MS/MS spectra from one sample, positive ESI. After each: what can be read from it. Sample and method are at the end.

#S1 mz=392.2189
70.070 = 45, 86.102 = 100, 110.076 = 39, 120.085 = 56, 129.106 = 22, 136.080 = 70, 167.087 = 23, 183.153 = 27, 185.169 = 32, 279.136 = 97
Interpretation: Tentative composition C20H30N3O5+. This scan alone may not settle the call. Much of the strong signal is not assigned to this ion. Eluted at 187 s.

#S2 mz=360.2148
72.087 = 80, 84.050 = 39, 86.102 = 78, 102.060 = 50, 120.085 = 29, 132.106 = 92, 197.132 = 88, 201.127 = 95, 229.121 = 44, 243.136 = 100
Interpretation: C16H30N3O6+; most likely C16H29N3O6 as [M+H]+. No structure assigned. Much of the strong signal is not assigned to this ion. Eluted at 188 s.

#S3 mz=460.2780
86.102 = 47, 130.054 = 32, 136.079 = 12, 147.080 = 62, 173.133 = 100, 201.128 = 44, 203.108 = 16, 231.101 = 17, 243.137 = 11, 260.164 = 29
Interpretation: Tentative composition C20H38N5O7+. (p = 0.64). Eluted at 188 s.
Peak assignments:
243.137 = C11H19N2O4+
203.108 = C13H15O2+
201.128 = C14H17O+
173.133 = C13H17+
147.080 = C10H11O+

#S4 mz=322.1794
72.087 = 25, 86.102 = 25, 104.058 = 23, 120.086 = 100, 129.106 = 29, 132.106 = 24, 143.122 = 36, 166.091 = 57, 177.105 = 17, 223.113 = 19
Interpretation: The ion is C16H24N3O4+. This scan alone may not settle the call. Much of the strong signal is not assigned to this ion. Eluted at 190 s.

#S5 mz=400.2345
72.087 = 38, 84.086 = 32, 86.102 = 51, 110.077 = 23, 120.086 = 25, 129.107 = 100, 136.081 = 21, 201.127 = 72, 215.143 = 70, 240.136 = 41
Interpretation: No annotation. Eluted at 191 s.

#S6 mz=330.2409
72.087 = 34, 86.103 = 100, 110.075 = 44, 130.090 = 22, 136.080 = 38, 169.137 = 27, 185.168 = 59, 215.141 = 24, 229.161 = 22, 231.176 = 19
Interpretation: Tentative composition C16H32N3O4+. This scan alone may not settle the call. Much of the strong signal is not assigned to this ion. Eluted at 191 s.

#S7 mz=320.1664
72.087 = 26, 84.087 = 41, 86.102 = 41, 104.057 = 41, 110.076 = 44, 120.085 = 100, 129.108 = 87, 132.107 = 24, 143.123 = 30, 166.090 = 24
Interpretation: Tentative composition C13H26N3O4S+. This scan alone may not settle the call. Much of the strong signal is not assigned to this ion. Eluted at 192 s.

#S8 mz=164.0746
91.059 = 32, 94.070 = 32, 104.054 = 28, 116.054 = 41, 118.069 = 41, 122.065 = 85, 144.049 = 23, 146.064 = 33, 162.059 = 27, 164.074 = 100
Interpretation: Tentative composition C6H14NO2S+. This scan alone may not settle the call. (p = 0.88). Eluted at 193 s.
Peak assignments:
164.074 = C6H14NO2S+ precursor
146.064 = C6H12NOS+ (loss of H2O)
122.065 = C4H12NOS+ (loss of C2H2O)
118.069 = C5H12NS+ (loss of CH2O2)
116.054 = C5H10NS+ (loss of CH4O2)
104.054 = C4H10NS+ (loss of C2H4O2)
91.059 = C4H11S+ (loss of C2H3NO2)

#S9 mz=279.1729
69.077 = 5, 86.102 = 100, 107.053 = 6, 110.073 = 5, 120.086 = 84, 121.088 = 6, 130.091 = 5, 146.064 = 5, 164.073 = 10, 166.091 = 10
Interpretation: The ion is C15H23N2O3+. This scan alone may not settle the call. Much of the strong signal is not assigned to this ion. Eluted at 193 s.

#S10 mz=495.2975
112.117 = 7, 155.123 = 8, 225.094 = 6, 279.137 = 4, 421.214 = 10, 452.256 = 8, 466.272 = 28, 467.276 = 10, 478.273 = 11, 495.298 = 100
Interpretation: C28H39N4O4+; most likely C28H38N4O4 as [M+H]+. No structure assigned. Class: Macrolactams. (p = 0.76). Eluted at 195 s.
Structure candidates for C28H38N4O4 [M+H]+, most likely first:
O=C1CC2NCCCNCCCCN(CCCN1)C(=O)CCc1ccc(O)c(c1)Oc1ccc2cc1 (in silico) (0.17)
none of these (0.83)
Peak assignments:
495.298 = C28H39N4O4+ precursor
478.273 = C28H36N3O4+ (loss of NH3)
466.272 = C27H36N3O4+ (loss of CH3N)
452.256 = C26H34N3O4+ (loss of C2H5N)
421.214 = C25H29N2O4+ (loss of C3H10N2)
279.137 = C14H19N2O4+
225.094 = C15H13O2+

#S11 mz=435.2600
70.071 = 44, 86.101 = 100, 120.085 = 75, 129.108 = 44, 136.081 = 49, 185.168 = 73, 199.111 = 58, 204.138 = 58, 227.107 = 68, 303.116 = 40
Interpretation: Tentative composition C22H35N4O5+. This spectrum alone may not be enough to confirm it. Eluted at 196 s.

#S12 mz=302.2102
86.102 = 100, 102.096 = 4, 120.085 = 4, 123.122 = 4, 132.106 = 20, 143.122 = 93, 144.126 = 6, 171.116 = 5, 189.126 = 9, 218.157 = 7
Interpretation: Tentative composition C14H28N3O4+. Much of the strong signal is not assigned to this ion. Eluted at 199 s.

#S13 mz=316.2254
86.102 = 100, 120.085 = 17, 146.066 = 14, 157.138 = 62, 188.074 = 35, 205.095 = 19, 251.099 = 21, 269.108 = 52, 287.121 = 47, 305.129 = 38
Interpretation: Tentative composition C15H30N3O4+. This scan alone may not settle the call. Much of the strong signal is not assigned to this ion. Eluted at 200 s.

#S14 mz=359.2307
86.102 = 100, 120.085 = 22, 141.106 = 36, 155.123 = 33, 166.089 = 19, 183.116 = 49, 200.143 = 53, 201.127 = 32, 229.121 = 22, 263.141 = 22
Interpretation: Tentative composition C16H31N4O5+. This scan alone may not settle the call. Much of the strong signal is not assigned to this ion. Eluted at 200 s.

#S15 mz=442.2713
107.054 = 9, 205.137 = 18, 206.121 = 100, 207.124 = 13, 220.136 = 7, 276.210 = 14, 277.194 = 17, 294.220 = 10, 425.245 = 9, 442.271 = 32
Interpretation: Tentative composition C25H36N3O4+. This scan alone may not settle the call. Much of the strong signal is not assigned to this ion. Eluted at 203 s.

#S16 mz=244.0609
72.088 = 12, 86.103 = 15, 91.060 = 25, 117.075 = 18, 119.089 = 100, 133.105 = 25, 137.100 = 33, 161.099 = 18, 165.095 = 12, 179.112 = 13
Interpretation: Tentative composition C8H15NNaO4S+. Another ion of the same compound would help confirm this. Much of the strong signal is not assigned to this ion. Eluted at 203 s.

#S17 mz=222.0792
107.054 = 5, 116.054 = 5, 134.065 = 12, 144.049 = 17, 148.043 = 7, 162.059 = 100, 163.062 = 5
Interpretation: C8H16NO4S+; most likely C8H15NO4S as [M+H]+. No structure assigned. (p = 0.80). Eluted at 203 s.
Peak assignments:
162.059 = C6H12NO2S+ (loss of C2H4O2)
148.043 = C5H10NO2S+ (loss of C3H6O2)
144.049 = C6H10NOS+ (loss of C2H6O3)
134.065 = C5H12NOS+ (loss of C3H4O3)
116.054 = C5H10NS+ (loss of C3H6O4)
107.054 = C4H11OS+ (loss of C4H5NO3)

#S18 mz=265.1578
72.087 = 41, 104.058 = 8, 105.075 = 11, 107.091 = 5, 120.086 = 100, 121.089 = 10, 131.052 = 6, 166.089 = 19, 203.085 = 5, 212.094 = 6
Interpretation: The ion is C14H21N2O3+. Much of the strong signal is not assigned to this ion. Eluted at 206 s.

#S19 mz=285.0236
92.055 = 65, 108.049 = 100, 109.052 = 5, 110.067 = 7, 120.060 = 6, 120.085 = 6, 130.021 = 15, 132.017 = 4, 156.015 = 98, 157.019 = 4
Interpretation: Likely Sulfachloropyridazine, Nc1ccc(S(=O)(=O)Nc2ccc(Cl)nn2)cc1 (C10H9ClN4O2S, [M+H]+). Much of the strong signal is not assigned to this ion. Eluted at 206 s.

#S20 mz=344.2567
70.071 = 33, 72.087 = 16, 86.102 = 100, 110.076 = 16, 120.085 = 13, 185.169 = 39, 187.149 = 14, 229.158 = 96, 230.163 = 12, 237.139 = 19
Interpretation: C17H34N3O4+; most likely C17H33N3O4 as [M+H]+. No structure assigned. Much of the strong signal is not assigned to this ion. Eluted at 208 s.

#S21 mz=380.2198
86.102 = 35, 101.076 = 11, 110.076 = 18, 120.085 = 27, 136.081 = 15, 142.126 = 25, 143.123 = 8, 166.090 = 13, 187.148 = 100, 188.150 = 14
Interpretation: The ion is C19H30N3O5+. This scan alone may not settle the call. Much of the strong signal is not assigned to this ion. Eluted at 209 s.

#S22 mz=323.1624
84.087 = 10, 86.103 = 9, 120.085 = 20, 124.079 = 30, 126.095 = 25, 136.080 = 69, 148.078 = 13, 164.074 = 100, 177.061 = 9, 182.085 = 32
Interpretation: Tentative composition C16H23N2O5+. Much of the strong signal is not assigned to this ion. Eluted at 210 s.

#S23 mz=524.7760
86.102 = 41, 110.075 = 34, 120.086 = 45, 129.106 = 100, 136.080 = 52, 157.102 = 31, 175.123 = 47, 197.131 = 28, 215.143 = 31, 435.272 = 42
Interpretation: No confident match or formula. Eluted at 213 s.

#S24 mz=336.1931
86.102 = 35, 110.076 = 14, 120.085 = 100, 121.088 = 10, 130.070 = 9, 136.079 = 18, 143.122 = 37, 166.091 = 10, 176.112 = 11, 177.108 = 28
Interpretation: The ion is C17H26N3O4+. Much of the strong signal is not assigned to this ion. Eluted at 213 s.

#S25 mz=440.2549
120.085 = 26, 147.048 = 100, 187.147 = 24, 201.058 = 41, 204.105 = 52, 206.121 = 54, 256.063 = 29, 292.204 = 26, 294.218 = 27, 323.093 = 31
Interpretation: C25H34N3O4+; most likely C25H33N3O4 as [M+H]+. No structure assigned. Much of the strong signal is not assigned to this ion. Eluted at 213 s.

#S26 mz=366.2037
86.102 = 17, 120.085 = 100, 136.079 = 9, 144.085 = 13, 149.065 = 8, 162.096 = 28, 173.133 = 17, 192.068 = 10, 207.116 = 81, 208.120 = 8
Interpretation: Tentative composition C18H28N3O5+. This scan alone may not settle the call. Eluted at 213 s.

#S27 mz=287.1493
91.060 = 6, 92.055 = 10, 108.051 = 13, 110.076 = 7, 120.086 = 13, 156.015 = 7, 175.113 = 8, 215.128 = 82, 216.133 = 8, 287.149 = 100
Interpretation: C12H24NaO6+; most likely C12H24O6 as [M+Na]+. No structure assigned. Class: Carboxylic acids and derivatives. This scan alone may not settle the call. (p = 0.84). Eluted at 214 s.
Structure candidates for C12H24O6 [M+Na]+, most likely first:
3-[2-[2-(2-propoxyethoxy)ethoxy]ethoxy]propanoic acid, CCCOCCOCCOCCOCCC(=O)O (0.39)
none of these (0.61)

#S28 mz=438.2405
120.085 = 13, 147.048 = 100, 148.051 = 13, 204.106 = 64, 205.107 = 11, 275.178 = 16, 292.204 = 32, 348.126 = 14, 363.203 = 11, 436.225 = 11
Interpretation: Tentative composition C25H32N3O4+. This scan alone may not settle the call. Much of the strong signal is not assigned to this ion. Eluted at 216 s.

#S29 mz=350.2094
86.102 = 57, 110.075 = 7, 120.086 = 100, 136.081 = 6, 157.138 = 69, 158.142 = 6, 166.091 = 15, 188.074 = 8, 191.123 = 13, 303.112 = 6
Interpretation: The ion is C18H28N3O4+. This scan alone may not settle the call. Much of the strong signal is not assigned to this ion. Eluted at 217 s.

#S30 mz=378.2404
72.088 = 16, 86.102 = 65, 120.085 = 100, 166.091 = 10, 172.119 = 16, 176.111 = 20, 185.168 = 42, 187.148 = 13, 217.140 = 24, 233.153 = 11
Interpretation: Tentative composition C20H32N3O4+. This scan alone may not settle the call. Much of the strong signal is not assigned to this ion. Eluted at 219 s.

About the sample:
Species: Mus musculus
MS platform: impact
Sample: material: feces; treatment: Trypanosoma cruzi infection (CL+Luc); time: day 21 post-infection; extract: 50% methanol; method: LC-MS C18 positive ESI, maXis Impact; health: Chagas disease (infected); latitude and longitude as deposited: 32.84 N, 117.26 W; infection phase: post
